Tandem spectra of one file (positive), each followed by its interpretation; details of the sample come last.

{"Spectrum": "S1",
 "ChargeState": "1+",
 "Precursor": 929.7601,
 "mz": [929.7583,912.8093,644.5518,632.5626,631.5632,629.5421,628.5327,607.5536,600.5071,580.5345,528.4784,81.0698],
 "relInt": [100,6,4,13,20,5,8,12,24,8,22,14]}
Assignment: Ion formula probably C61H99O6+. The selected precursor is its M+2 isotope peak. Retention 7.9 min.

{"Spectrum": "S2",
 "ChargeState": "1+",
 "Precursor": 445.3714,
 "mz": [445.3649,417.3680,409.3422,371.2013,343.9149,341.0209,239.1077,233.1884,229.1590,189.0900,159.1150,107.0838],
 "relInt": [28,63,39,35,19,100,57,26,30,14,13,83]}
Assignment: Ion formula probably C29H49O3+. This scan alone may not settle the call. Retention 8.2 min.

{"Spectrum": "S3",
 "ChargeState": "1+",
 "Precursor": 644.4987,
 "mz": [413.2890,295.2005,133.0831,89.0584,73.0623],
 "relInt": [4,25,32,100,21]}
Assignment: Ion formula probably C32H70NO11+. This scan alone may not settle the call. Retention 8.6 min.

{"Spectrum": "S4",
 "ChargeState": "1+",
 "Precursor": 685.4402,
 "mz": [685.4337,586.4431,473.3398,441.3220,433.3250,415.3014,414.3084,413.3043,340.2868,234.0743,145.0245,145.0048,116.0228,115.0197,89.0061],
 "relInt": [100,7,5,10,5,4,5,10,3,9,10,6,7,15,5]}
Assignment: Ion formula probably C42H63NaO4P+. Another ion of the same compound would help confirm this. Retention 8.8 min.

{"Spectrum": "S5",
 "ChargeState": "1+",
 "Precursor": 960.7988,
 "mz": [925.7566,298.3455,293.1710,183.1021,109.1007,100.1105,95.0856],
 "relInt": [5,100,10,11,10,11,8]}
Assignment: Low-mass fragments fit 109.1007 C8H13+, 95.0856 C7H11+. Retention 8.9 min.

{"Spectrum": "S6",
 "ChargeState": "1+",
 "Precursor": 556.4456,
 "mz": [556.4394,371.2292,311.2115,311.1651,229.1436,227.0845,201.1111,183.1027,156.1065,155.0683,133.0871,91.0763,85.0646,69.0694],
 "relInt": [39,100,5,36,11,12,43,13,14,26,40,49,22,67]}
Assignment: Likely Octaethylene glycol monododecyl ether, CCCCCCCCCCCCOCCOCCOCCOCCOCCOCCOCCOCCO or a close isomer (C28H58O9, [M+NH4]+). Confidence 0.77. Retention 8.9 min.
Fragment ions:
- 69.0694 C5H9+
- 85.0646 C5H9O+
- 91.0763 C4H11O2+
- 201.1111 C10H17O4+
- 229.1436 C12H21O4+
- 371.2292 C16H35O9+
- 556.4394 C28H62NO9+ (precursor)
Structure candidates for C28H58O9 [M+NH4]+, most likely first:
- Octaethylene glycol monododecyl ether, CCCCCCCCCCCCOCCOCCOCCOCCOCCOCCOCCOCCO: 0.77
- other: 0.23

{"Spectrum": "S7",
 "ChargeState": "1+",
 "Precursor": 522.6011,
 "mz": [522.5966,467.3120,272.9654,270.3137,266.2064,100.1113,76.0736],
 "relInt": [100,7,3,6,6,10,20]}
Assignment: Ion formula probably C36H76N+. Retention 9.2 min.

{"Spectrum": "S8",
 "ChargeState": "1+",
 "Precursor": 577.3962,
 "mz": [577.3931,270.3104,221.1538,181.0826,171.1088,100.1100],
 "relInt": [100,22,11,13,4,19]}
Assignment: The ion is C28H58NaO10+. Another ion of the same compound would help confirm this. Retention 9.3 min.

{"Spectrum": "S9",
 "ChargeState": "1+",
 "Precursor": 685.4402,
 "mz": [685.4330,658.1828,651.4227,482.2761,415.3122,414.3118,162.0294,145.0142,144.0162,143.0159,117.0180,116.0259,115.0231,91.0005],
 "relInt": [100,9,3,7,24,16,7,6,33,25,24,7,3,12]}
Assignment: The ion is C42H63NaO4P+. Another ion of the same compound would help confirm this. Retention 9.4 min.

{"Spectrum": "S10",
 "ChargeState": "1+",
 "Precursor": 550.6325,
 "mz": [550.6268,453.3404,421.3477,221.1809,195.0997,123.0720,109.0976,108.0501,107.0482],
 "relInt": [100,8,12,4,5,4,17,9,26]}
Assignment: Ion formula probably C38H80N+. Retention 9.4 min.

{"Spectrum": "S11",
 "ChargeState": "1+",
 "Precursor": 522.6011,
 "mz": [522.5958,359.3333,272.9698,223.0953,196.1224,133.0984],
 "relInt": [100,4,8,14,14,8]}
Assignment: The ion is C36H76N+. Retention 10.1 min.

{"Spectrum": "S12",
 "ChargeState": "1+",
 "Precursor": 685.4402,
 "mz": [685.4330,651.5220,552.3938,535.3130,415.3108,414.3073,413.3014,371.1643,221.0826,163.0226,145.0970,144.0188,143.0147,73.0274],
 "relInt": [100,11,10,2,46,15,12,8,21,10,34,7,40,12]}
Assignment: Ion formula probably C42H63NaO4P+. Another ion of the same compound would help confirm this. Retention 10.2 min.

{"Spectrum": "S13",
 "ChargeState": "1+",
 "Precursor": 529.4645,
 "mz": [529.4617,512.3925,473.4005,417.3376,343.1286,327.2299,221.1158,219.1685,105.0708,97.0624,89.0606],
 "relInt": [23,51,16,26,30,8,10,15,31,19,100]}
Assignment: Low-mass fragments fit 105.0708 C8H9+, 89.0606 C4H9O2+. Possible markers: 89.0606 (polyethylene glycol unit). Retention 10.3 min.

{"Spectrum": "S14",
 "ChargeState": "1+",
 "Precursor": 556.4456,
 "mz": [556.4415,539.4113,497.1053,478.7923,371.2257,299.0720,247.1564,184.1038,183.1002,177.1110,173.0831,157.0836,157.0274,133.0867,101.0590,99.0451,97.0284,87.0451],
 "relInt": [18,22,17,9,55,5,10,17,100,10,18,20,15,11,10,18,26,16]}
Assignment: Likely Octaethylene glycol monododecyl ether, CCCCCCCCCCCCOCCOCCOCCOCCOCCOCCOCCOCCO or a close isomer (C28H58O9, [M+NH4]+). Class: Organooxygen compounds. Confidence 0.74. Retention 10.3 min.
Fragment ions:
- 97.0284 C5H5O2+
- 101.0590 C5H9O2+
- 133.0867 C6H13O3+
- 173.0831 C11H11NO+•
- 177.1110 C8H17O4+
- 183.1002 C10H15O3+
- 371.2257 C16H35O9+
- 539.4113 C28H59O9+ (NH3 lost)
- 556.4415 C28H62NO9+ (precursor)
Structure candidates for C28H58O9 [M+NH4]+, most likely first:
- Octaethylene glycol monododecyl ether, CCCCCCCCCCCCOCCOCCOCCOCCOCCOCCOCCOCCO: 0.74
- other: 0.26

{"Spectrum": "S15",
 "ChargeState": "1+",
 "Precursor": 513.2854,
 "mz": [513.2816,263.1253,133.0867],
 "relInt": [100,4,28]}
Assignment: C28H42NaO7+; most likely C28H42O7 as [M+Na]+. No structure assigned. Another ion of the same compound would help confirm this. Confidence 0.81. Retention 10.4 min.
Fragment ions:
- 263.1253 C13H20NaO4+
- 513.2816 C28H42NaO7+ (precursor)

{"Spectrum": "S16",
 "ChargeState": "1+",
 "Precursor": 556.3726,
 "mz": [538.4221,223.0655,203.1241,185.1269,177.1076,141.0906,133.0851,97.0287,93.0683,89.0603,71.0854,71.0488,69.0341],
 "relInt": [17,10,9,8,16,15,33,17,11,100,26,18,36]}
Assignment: Ion formula probably C26H54NO11+. The call may need more than this one scan. Confidence 0.53. Retention 10.7 min.
Fragment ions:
- 69.0341 C4H5O+
- 71.0488 C4H7O+
- 71.0854 C5H11+
- 89.0603 C4H9O2+
- 97.0287 C5H5O2+
- 133.0851 C6H13O3+
- 141.0906 C8H13O2+
Structure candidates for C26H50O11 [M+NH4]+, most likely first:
- CCCCCCCCCC(=O)OCCOCCOCCOCCOCCOCCOCCOCC(=O)O: 0.24
- other: 0.76

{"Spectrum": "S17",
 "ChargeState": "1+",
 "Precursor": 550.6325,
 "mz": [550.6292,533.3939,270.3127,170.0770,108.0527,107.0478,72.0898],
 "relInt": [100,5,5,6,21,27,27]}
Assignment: The ion is C38H80N+. Retention 10.7 min.

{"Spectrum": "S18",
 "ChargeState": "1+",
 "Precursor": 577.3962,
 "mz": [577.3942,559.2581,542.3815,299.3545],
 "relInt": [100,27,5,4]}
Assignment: The ion is C28H58NaO10+. Another ion of the same compound would help confirm this. Retention 10.8 min.

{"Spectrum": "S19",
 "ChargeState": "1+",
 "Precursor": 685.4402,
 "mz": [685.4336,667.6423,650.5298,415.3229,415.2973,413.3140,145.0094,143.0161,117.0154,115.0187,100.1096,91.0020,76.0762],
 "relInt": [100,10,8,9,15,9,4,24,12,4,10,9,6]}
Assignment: The ion is C42H63NaO4P+. Another ion of the same compound would help confirm this. Retention 11.1 min.

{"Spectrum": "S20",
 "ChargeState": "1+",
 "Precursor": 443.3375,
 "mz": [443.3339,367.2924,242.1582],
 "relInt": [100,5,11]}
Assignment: Ion formula probably C23H48NaO6+. Another ion of the same compound would help confirm this. Retention 11.1 min.

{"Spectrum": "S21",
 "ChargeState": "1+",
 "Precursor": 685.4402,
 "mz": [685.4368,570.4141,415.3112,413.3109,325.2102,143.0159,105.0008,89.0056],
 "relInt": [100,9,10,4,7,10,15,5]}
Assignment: The ion is C42H63NaO4P+. Another ion of the same compound would help confirm this. Retention 11.6 min.

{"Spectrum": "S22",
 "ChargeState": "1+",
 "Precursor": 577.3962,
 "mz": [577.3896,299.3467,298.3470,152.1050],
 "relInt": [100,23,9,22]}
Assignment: Ion formula probably C28H58NaO10+. Another ion of the same compound would help confirm this. Retention 11.6 min.

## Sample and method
Mass spectrometer: 6560 Q-TOF LC/MS
Study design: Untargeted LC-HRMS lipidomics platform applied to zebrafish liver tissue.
Preparation in this study: Lipid extraction of zebrafish liver; LC-MS/MS on an Agilent 6560 ion mobility Q-TOF, MS2 acquisition of pooled QC samples.
Run type: pooled QC
Title: Lipidomics of zebrafish liver tissues
Accession: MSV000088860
